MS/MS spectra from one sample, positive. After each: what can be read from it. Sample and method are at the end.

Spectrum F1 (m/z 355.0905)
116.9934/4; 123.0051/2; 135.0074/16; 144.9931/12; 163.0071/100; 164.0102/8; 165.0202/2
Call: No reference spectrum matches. Tentative formulas, best first: C16H14F3N2O4+ (100% of fragment height). tR 1.2 min.

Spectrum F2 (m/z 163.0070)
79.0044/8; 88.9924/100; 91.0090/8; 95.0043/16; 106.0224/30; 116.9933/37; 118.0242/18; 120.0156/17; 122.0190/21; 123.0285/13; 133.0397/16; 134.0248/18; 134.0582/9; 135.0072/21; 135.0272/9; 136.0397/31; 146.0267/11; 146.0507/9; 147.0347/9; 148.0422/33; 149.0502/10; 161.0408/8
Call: Likely metal adduct ion. tR 1.2 min.

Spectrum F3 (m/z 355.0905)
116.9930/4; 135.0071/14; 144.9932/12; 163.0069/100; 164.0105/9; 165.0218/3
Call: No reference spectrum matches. Tentative formulas, best first: C16H14F3N2O4+ (96% of fragment height). tR 1.3 min.

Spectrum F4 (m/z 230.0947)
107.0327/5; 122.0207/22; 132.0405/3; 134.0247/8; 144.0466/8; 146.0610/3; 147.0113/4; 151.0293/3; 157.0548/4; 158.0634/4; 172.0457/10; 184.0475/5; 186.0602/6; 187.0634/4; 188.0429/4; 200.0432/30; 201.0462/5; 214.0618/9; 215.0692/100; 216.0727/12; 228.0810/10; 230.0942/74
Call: Ion formula probably C12H12N3O2+. tR 1.3 min.
Peak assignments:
m/z 230.0942 C12H12N3O2+ (precursor)
m/z 215.0692 C11H9N3O2+•
m/z 214.0618 C11H8N3O2+ loss of CH4
m/z 134.0247 C7H4NO2+ loss of C5H8N2

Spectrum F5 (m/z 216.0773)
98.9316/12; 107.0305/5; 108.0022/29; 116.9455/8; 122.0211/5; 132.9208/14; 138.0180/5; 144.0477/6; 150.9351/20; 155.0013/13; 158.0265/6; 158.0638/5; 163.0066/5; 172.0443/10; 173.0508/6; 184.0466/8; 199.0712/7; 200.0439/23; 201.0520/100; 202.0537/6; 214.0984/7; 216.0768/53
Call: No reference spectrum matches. Tentative formulas, best first: C11H10N3O2+ (15% of fragment height). tR 1.6 min.

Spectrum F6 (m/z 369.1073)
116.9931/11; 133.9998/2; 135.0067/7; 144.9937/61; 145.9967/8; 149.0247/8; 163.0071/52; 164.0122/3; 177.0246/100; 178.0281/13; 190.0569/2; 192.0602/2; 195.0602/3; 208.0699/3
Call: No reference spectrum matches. Tentative formulas, best first: C17H16F3N2O4+ (96% of fragment height). tR 1.8 min.

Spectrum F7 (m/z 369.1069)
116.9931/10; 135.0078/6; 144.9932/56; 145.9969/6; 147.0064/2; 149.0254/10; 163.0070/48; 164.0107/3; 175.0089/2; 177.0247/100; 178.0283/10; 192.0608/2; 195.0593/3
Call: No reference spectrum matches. Tentative formulas, best first: C17H16F3N2O4+ (95% of fragment height). tR 1.8 min.

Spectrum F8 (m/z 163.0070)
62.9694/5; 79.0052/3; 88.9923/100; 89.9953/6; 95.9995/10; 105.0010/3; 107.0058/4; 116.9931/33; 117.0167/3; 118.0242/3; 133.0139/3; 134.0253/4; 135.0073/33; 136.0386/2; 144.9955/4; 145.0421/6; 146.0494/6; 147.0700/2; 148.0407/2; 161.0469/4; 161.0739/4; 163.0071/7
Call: Likely metal adduct ion. tR 1.9 min.

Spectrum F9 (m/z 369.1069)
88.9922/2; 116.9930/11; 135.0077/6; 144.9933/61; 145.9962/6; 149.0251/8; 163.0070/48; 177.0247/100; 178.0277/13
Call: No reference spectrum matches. Tentative formulas, best first: C17H16F3N2O4+ (93% of fragment height). tR 1.9 min.

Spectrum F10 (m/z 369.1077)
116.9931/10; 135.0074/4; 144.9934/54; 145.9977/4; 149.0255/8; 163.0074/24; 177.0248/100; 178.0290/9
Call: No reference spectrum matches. Tentative formulas, best first: C17H16F3N2O4+ (100% of fragment height). tR 2.0 min.

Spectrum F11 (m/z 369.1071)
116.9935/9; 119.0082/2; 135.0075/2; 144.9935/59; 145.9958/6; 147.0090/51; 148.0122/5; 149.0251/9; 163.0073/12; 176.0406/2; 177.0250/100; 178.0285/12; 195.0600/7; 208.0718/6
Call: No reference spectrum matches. Tentative formulas, best first: C17H16F3N2O4+ (98% of fragment height). tR 2.1 min.

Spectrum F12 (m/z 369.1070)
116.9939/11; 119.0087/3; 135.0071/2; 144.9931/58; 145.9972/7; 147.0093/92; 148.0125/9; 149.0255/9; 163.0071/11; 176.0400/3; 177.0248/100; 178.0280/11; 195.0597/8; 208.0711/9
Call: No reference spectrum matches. Tentative formulas, best first: C17H16F3N2O4+ (96% of fragment height). tR 2.1 min.

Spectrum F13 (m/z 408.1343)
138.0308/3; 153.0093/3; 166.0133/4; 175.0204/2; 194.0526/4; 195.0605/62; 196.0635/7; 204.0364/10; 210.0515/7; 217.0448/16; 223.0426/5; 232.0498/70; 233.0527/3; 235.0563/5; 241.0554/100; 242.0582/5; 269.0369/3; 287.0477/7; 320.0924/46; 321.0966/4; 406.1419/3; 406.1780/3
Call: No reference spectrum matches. Formula: undetermined. tR 2.1 min.

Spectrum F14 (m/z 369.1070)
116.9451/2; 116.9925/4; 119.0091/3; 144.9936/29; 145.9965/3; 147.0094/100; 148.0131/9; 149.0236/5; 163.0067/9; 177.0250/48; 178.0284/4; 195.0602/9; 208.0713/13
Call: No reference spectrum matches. Tentative formulas, best first: C17H16F3N2O4+ (95% of fragment height). tR 2.1 min.

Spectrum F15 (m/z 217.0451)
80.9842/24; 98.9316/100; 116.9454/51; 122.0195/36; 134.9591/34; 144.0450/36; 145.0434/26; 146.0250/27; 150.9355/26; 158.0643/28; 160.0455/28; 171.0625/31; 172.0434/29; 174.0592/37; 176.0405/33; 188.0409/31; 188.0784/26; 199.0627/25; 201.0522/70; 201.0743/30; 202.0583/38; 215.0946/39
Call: Likely inorganic or metal-containing ion. This scan alone may not settle the call. tR 2.1 min.

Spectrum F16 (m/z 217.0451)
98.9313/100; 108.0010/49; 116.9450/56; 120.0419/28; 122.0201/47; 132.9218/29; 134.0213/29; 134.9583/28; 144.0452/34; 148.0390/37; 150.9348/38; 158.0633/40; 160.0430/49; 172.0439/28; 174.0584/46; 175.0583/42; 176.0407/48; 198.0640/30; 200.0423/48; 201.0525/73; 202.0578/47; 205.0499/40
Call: Likely inorganic or metal-containing ion. This scan alone may not settle the call. tR 2.2 min.

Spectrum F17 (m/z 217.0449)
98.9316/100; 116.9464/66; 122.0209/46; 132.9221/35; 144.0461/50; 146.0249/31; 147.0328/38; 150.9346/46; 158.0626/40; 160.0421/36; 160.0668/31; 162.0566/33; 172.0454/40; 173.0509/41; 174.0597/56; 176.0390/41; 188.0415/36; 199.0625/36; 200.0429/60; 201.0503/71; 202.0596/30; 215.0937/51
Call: Likely inorganic or metal-containing ion. This scan alone may not settle the call. tR 2.2 min.

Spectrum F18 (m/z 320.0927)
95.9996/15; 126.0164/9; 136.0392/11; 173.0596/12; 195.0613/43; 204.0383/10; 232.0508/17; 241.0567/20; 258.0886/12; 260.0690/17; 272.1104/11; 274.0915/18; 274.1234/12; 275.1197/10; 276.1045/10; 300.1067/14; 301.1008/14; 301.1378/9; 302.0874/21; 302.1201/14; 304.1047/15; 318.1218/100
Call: Ion formula probably C19H14NO4+. tR 2.2 min.

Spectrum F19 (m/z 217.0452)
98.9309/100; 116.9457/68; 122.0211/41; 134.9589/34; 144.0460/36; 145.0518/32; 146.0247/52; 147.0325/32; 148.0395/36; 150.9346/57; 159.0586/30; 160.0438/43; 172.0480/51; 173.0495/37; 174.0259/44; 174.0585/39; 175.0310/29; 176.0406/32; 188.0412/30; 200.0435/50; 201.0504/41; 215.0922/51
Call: Likely inorganic or metal-containing ion. This scan alone may not settle the call. tR 2.3 min.

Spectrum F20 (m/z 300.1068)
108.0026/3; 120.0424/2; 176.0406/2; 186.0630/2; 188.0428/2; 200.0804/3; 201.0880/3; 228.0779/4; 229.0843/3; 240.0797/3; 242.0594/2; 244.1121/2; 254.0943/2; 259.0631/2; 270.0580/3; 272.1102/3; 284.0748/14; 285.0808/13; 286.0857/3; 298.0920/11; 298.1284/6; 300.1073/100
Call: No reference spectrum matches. Formula: undetermined. Mass differences fit CO to 272.1102, C6H12O6 to 120.0424. tR 2.6 min.

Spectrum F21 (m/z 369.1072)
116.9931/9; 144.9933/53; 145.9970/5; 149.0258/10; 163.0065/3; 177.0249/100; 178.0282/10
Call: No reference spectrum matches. Tentative formulas, best first: C17H16F3N2O4+ (97% of fragment height). tR 2.6 min.

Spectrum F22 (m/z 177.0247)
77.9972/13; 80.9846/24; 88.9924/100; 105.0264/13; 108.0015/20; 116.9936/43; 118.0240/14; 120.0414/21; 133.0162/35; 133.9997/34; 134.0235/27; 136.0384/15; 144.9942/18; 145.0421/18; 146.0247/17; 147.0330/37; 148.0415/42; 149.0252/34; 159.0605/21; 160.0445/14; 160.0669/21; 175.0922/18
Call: Likely calcium adduct ion: CaC5H12NOCl+. tR 2.6 min.

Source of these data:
Organism: Pseudomonas fluorescens
MS platform: impact HD
Extract: 50% methanol in water
Material: ground coffee culture extract
Time: day 4
Study: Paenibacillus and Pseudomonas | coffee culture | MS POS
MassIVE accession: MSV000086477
